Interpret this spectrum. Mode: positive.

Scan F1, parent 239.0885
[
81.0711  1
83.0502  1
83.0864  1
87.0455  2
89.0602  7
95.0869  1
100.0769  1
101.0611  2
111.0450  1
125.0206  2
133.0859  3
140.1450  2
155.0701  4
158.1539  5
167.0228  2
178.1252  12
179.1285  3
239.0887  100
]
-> Likely formula C10H16O5 ([M+Na]+, ion C10H16NaO5+). Eluted at 4.4 min.

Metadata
Sample origin: Homo sapiens
Acquired on: Q Exactive
Preparation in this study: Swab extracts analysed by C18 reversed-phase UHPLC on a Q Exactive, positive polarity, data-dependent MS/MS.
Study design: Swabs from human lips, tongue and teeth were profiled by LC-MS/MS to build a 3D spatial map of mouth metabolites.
Material: mouth swab
Method: C18 RP-UHPLC, Q Exactive, positive mode
Data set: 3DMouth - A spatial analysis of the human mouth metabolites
Tags: Human, Swab, Mouth, Teeth
